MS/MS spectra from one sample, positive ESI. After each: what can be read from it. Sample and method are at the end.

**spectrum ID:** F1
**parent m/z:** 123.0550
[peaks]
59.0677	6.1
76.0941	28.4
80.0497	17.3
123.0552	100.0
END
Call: Precursor loses HNCO to 80.0497. Best ion formula, uncertain: C6H7N2O+. The spectrum may be mixed. RT 8.2 min. Collision energy 50.

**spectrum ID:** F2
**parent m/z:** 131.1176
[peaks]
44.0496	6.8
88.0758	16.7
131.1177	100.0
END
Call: Likely formula C6H14N2O ([M+H]+, ion C6H15N2O+). This scan alone may not settle the call. (p = 0.80). RT 8.2 min. Collision energy 50.

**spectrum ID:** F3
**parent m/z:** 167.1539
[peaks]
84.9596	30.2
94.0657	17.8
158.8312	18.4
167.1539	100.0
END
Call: The ion is C10H19N2+. This ion alone may not settle the call. The spectrum may be mixed. RT 8.2 min. Collision energy 50.

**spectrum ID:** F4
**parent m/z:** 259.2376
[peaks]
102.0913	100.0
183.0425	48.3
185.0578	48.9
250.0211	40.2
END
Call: Best ion formula, uncertain: C14H31N2O2+. Some main peaks are unassigned, so the spectrum may be mixed. The spectrum may be mixed. RT 8.3 min. Collision energy 50.

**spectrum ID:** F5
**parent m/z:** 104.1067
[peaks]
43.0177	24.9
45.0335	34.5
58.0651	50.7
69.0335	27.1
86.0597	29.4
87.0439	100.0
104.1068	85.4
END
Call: Precursor loses C2H6O to 58.0651, C3H9N to 45.0335. Peaks explained: 58.0651 C3H8N+, 45.0335 C2H5O+, 43.0177 C2H3O+. The ion is C5H14NO+. The spectrum may be mixed. RT 8.3 min. Collision energy 50.

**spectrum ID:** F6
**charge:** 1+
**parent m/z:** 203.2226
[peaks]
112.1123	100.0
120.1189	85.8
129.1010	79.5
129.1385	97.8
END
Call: Likely formula C10H26N4 ([M+H]+, ion C10H27N4+). Some main peaks are unassigned, so the spectrum may be mixed. RT 8.3 min. Collision energy 50.

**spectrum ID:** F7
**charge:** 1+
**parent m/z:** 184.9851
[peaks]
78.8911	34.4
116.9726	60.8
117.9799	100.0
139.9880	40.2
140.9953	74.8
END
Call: Reads as inorganic or metal-containing ion. (p = 0.65). RT 8.3 min. Collision energy 50.

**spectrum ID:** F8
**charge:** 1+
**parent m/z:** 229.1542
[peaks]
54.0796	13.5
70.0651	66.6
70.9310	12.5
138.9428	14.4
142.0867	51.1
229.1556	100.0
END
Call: Fragment formulas: 142.0867 C7H12NO2+, 70.0651 C4H8N+. Likely formula C11H20N2O3 ([M+H]+, ion C11H21N2O3+). Class: Carboxylic acids and derivatives. (p = 0.76). RT 8.3 min. Collision energy 50.

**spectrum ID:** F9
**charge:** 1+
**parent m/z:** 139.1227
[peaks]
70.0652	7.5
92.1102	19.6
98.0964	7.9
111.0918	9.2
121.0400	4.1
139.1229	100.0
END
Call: Precursor loses C2H4 to 111.0918. Main product ions: 111.0918 C6H11N2+, 98.0964 C6H12N+, 70.0652 C4H8N+. The ion is C8H15N2+. (p = 0.99). RT 8.3 min. Collision energy 50.

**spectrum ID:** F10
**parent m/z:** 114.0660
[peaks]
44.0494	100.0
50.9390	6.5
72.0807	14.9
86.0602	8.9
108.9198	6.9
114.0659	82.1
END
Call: Likely formula C4H7N3O ([M+H]+, ion C4H8N3O+). (p = 0.84). RT 8.3 min. Collision energy 50.
Possible structures for C4H7N3O [M+H]+ (probability): Creatinine, CN1CC(=O)NC1=N (34%) | none of these (66%)

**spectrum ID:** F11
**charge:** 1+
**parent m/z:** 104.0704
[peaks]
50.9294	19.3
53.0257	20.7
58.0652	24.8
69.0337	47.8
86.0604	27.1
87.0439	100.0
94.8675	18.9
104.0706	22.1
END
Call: Precursor loses NH3 to 87.0439, H2O to 86.0604, H2O + NH3 to 69.0337, CH2O2 to 58.0652. [M+H]+ of C4H9NO2, probably gamma-Aminobutyric acid, NCCCC(=O)O. (p = 0.72). RT 8.3 min. Collision energy 50.
Possible structures for C4H9NO2 [M+H]+ (probability): gamma-Aminobutyric acid, NCCCC(=O)O (72%) | none of these (28%)

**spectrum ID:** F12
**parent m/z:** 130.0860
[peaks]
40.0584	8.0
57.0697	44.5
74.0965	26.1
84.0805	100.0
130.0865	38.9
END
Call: Precursor loses CH2O2 to 84.0805. Assigned ions: 84.0805 C5H10N+, 57.0697 C4H9+. Likely formula C6H11NO2 ([M+H]+, ion C6H12NO2+). Class: Carboxylic acids and derivatives. (p = 0.83) The spectrum may be mixed. RT 8.3 min. Collision energy 50.
Possible structures for C6H11NO2 [M+H]+ (probability): cycloleucine, NC1(C(=O)O)CCCC1 (37%) | (4-methylpyrrolidin-2-yl) formate, CC1CNC(OC=O)C1 (5%) | none of these (58%)

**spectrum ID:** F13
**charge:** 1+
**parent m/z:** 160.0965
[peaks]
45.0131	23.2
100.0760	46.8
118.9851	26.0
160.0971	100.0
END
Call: Precursor loses C2H4O2 to 100.0760. Likely formula C7H13NO3 ([M+H]+, ion C7H14NO3+). RT 8.3 min. Collision energy 50.

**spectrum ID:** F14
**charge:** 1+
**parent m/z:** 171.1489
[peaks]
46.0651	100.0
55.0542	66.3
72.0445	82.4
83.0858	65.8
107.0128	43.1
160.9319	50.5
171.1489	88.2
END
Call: Fragment formulas: 72.0445 C3H6NO+, 46.0651 C2H8N+. Likely formula C9H18N2O ([M+H]+, ion C9H19N2O+). Class: Organic carbonic acids and derivatives. (p = 0.89). RT 8.3 min. Collision energy 50.
Possible structures for C9H18N2O [M+H]+ (probability): 3-Cyclohexyl-1,1-dimethylurea, CN(C)C(=O)NC1CCCCC1 (28%) | none of these (72%)

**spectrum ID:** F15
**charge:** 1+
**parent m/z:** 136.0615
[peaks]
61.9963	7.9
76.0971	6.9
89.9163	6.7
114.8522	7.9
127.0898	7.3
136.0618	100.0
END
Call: Best ion formula, uncertain: C5H6N5+. RT 8.3 min. Collision energy 50.

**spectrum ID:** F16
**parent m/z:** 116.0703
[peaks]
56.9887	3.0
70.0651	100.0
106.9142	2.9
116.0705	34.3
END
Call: Precursor loses CH2O2 to 70.0651. Likely formula C5H9NO2 ([M+H]+, ion C5H10NO2+). Class: Carboxylic acids and derivatives. (p = 0.76). RT 8.4 min. Collision energy 50.
Possible structures for C5H9NO2 [M+H]+ (probability): Proline, O=C(O)C1CCCN1 (37%) | none of these (63%)

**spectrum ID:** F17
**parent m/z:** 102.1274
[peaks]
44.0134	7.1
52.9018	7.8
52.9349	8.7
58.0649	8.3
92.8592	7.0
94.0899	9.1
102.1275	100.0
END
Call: Best ion formula, uncertain: C6H16N+. RT 8.4 min. Collision energy 50.

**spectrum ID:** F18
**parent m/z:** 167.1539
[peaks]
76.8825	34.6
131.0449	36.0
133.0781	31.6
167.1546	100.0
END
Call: Best ion formula, uncertain: C10H19N2+. Some main peaks are unassigned, so the spectrum may be mixed. RT 8.4 min. Collision energy 50.

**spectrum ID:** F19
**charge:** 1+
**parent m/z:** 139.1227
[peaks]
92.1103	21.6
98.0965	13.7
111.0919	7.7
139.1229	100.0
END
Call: Precursor loses C2H4 to 111.0919. Assigned ions: 111.0919 C6H11N2+, 98.0965 C6H12N+. The ion is C8H15N2+. RT 8.4 min. Collision energy 50.

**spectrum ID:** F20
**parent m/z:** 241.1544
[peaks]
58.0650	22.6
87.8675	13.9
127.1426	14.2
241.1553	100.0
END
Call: The ion is C12H21N2O3+. This scan alone may not settle the call. RT 8.4 min. Collision energy 50.

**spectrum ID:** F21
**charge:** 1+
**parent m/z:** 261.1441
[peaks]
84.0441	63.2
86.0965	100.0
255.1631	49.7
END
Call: Main product ions: 86.0965 C5H12N+, 84.0441 C4H6NO+. Best ion formula, uncertain: C11H21N2O5+. Class: Carboxylic acids and derivatives. (p = 0.89). RT 8.4 min. Collision energy 50.
Possible structures for C11H20N2O5 [M+H]+ (probability): 2-[[(4S)-4-amino-4-carboxybutanoyl]amino]hexanoic acid, CCCCC(NC(=O)CCC(N)C(=O)O)C(=O)O (28%) | gamma-Glu-Ile, CCC(C)C(NC(=O)CCC(N)C(=O)O)C(=O)O (12%) | Glu-Leu, CC(C)CC(NC(=O)C(N)CCC(=O)O)C(=O)O (6%) | Gaburedin C, CCC(C)C(NC(=O)NCCCC(=O)O)C(=O)O (6%) | gamma-Glutamylleucine, CC(C)CC(NC(=O)CCC(N)C(=O)O)C(=O)O (4%) | none of these (44%)

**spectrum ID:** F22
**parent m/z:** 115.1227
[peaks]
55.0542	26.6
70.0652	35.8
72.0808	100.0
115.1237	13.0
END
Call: Precursor loses C2H7N to 70.0652. Fragments: 72.0808 C4H10N+, 70.0652 C4H8N+, 55.0542 C4H7+. Likely formula C6H14N2 ([M+H]+, ion C6H15N2+). (p = 0.74). RT 8.4 min. Collision energy 50.
Possible structures for C6H14N2 [M+H]+ (probability): 2,4,5-trimethylimidazolidine, CC1NC(C)C(C)N1 (5%) | 2-methyl-1,3-diazepane, CC1NCCCCN1 (4%) | N'-ethenylbutane-1,4-diamine, C=CNCCCCN (4%) | 2-(aziridin-1-yl)-2-methylpropan-1-amine, CC(C)(CN)N1CC1 (3%) | none of these (84%)

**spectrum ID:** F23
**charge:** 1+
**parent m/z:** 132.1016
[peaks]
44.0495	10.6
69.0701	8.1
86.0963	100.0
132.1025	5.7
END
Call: Precursor loses CH2O2 to 86.0963. Assigned ions: 86.0963 C5H12N+, 69.0701 C5H9+, 44.0495 C2H6N+. [M+H]+ of C6H13NO2; probably Leucine, CC(C)CC(N)C(=O)O or a near isomer. Class: Carboxylic acids and derivatives. (p = 0.82). RT 8.4 min. Collision energy 50.
Possible structures for C6H13NO2 [M+H]+ (probability): Leucine, CC(C)CC(N)C(=O)O (82%) | none of these (18%)

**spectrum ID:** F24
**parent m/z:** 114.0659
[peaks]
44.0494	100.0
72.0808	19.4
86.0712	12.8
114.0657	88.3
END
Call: Precursor loses CO to 86.0712. Peaks explained: 86.0712 C3H8N3+, 44.0494 C2H6N+. [M+H]+ of C4H7N3O, probably Creatinine, CN1CC(=O)NC1=N. Class: Carboxylic acids and derivatives. (p = 0.87). RT 8.4 min. Collision energy 50.
Possible structures for C4H7N3O [M+H]+ (probability): Creatinine, CN1CC(=O)NC1=N (87%) | none of these (13%)

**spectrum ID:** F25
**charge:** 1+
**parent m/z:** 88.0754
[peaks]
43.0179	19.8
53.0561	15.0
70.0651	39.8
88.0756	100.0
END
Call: Precursor loses H2O to 70.0651, C2H7N to 43.0179. Likely formula C4H9NO ([M+H]+, ion C4H10NO+). (p = 0.83). RT 8.4 min. Collision energy 50.
Possible structures for C4H9NO [M+H]+ (probability): 2-(1-Aziridinyl)ethanol, OCCN1CC1 (32%) | 3-aminobut-3-en-2-ol, C=C(N)C(C)O (4%) | (1-methylaziridin-2-yl)methanol, CN1CC1CO (3%) | none of these (61%)

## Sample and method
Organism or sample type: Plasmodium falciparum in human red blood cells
Instrument: Thermo Orbitrap Exploris 240
Time: 8 h
Treatment: vehicle (DMSO)
Strain: PfD7-GFP
Material: red blood cells
Health: infected
This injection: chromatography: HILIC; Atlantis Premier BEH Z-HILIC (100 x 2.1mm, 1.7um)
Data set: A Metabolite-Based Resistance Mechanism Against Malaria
